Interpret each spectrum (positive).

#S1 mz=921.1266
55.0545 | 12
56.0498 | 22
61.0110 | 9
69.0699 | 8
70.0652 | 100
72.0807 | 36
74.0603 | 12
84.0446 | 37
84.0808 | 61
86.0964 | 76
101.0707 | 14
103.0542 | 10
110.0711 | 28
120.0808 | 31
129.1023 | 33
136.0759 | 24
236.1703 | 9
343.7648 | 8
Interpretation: Small ions: 136.0759 C8H10NO+, 129.1023 C6H13N2O+, 120.0808 C8H10N+, 110.0711 C5H8N3+, 103.0542 C8H7+, 101.0707 C4H9N2O+, 86.0964 C5H12N+, 84.0808 C5H10N+, 84.0446 C4H6NO+, 74.0603 C3H8NO+, 72.0807 C4H10N+, 70.0652 C4H8N+, 69.0699 C5H9+, 56.0498 C3H6N+, 55.0545 C4H7+. Retention time: 5.3 min.

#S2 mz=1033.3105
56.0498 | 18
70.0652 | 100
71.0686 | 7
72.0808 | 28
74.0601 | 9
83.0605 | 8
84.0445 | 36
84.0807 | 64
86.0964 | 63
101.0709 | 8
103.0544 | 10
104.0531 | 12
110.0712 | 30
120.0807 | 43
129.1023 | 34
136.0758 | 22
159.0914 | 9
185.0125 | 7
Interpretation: Small ions: 159.0914 C10H11N2+, 136.0758 C8H10NO+, 129.1023 C6H13N2O+, 120.0807 C8H10N+, 110.0712 C5H8N3+, 103.0544 C8H7+, 101.0709 C4H9N2O+, 86.0964 C5H12N+, 84.0807 C5H10N+, 84.0445 C4H6NO+, 83.0605 C4H7N2+, 74.0601 C3H8NO+, 72.0808 C4H10N+, 70.0652 C4H8N+, 56.0498 C3H6N+. Retention time: 5.3 min.

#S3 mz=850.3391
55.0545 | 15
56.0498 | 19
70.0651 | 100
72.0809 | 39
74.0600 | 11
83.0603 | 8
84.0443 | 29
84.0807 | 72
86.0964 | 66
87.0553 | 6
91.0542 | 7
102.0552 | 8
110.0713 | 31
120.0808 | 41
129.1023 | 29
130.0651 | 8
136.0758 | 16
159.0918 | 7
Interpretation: Small ions: 159.0918 C10H11N2+, 136.0758 C8H10NO+, 130.0651 C9H8N+, 129.1023 C6H13N2O+, 120.0808 C8H10N+, 110.0713 C5H8N3+, 102.0552 C4H8NO2+, 91.0542 C7H7+, 87.0553 C3H7N2O+, 86.0964 C5H12N+, 84.0807 C5H10N+, 84.0443 C4H6NO+, 83.0603 C4H7N2+, 74.0600 C3H8NO+, 72.0809 C4H10N+, 70.0651 C4H8N+, 56.0498 C3H6N+, 55.0545 C4H7+. Retention time: 5.3 min.

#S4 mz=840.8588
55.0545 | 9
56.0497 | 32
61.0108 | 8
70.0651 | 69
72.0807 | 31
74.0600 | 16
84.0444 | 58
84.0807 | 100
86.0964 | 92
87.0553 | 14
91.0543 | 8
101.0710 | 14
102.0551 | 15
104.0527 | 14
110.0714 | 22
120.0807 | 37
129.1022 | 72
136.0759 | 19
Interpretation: Small ions: 136.0759 C8H10NO+, 129.1022 C6H13N2O+, 120.0807 C8H10N+, 110.0714 C5H8N3+, 102.0551 C4H8NO2+, 101.0710 C4H9N2O+, 91.0543 C7H7+, 87.0553 C3H7N2O+, 86.0964 C5H12N+, 84.0807 C5H10N+, 84.0444 C4H6NO+, 74.0600 C3H8NO+, 72.0807 C4H10N+, 70.0651 C4H8N+, 56.0497 C3H6N+, 55.0545 C4H7+. Retention time: 5.3 min.

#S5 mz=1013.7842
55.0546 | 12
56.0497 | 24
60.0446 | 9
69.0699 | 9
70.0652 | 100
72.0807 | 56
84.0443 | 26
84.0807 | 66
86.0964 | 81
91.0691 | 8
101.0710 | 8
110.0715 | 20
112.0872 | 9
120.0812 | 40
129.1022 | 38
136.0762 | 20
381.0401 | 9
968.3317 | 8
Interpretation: Small ions: 136.0762 C8H10NO+, 129.1022 C6H13N2O+, 120.0812 C8H10N+, 112.0872 C5H10N3+, 110.0715 C5H8N3+, 101.0710 C4H9N2O+, 86.0964 C5H12N+, 84.0807 C5H10N+, 84.0443 C4H6NO+, 72.0807 C4H10N+, 70.0652 C4H8N+, 69.0699 C5H9+, 60.0446 C2H6NO+, 56.0497 C3H6N+, 55.0546 C4H7+. Retention time: 5.4 min.

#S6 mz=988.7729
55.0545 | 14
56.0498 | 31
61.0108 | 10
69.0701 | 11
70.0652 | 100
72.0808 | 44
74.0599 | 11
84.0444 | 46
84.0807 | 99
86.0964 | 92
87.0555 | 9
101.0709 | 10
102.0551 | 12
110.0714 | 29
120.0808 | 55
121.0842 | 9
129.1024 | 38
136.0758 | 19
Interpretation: Small ions: 136.0758 C8H10NO+, 129.1024 C6H13N2O+, 120.0808 C8H10N+, 110.0714 C5H8N3+, 102.0551 C4H8NO2+, 101.0709 C4H9N2O+, 87.0555 C3H7N2O+, 86.0964 C5H12N+, 84.0807 C5H10N+, 84.0444 C4H6NO+, 74.0599 C3H8NO+, 72.0808 C4H10N+, 70.0652 C4H8N+, 69.0701 C5H9+, 56.0498 C3H6N+, 55.0545 C4H7+. Retention time: 5.3 min.

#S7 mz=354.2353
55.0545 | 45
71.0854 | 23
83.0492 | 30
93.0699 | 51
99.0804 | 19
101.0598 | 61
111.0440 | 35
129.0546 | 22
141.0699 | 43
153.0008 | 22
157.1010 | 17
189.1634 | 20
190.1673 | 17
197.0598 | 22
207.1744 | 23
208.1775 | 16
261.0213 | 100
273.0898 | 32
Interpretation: Ion formula C20H33O5+; adduct and structure open. The selected precursor is its M+1 isotope peak. (p = 0.95). Retention time: 5.5 min.

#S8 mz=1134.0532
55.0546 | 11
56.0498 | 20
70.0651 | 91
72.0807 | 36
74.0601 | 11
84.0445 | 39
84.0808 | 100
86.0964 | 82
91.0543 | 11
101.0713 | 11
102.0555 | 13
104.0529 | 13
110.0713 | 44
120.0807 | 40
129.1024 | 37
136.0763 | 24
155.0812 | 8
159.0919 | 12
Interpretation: Small ions: 159.0919 C10H11N2+, 155.0812 C7H11N2O2+, 129.1024 C6H13N2O+, 120.0807 C8H10N+, 110.0713 C5H8N3+, 102.0555 C4H8NO2+, 101.0713 C4H9N2O+, 91.0543 C7H7+, 86.0964 C5H12N+, 84.0808 C5H10N+, 84.0445 C4H6NO+, 74.0601 C3H8NO+, 72.0807 C4H10N+, 70.0651 C4H8N+, 56.0498 C3H6N+, 55.0546 C4H7+. Retention time: 5.3 min.

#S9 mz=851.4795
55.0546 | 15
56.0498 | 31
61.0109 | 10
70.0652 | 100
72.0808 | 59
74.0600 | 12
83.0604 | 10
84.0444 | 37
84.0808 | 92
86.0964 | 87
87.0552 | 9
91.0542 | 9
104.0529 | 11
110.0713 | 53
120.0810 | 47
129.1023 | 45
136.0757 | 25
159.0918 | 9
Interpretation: Small ions: 159.0918 C10H11N2+, 136.0757 C8H10NO+, 129.1023 C6H13N2O+, 120.0810 C8H10N+, 110.0713 C5H8N3+, 91.0542 C7H7+, 87.0552 C3H7N2O+, 86.0964 C5H12N+, 84.0808 C5H10N+, 84.0444 C4H6NO+, 83.0604 C4H7N2+, 74.0600 C3H8NO+, 72.0808 C4H10N+, 70.0652 C4H8N+, 56.0498 C3H6N+, 55.0546 C4H7+. Retention time: 5.3 min.

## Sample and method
Organism: Mus musculus
Acquired on: Q Exactive
Preparation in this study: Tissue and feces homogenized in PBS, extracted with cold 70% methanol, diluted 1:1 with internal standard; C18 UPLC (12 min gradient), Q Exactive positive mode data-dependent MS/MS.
Material: ileum
Extract: 70% methanol
Study: BAAT knockout mouse metabolome
Keywords: Mouse, bile acid, BAAT
Accession: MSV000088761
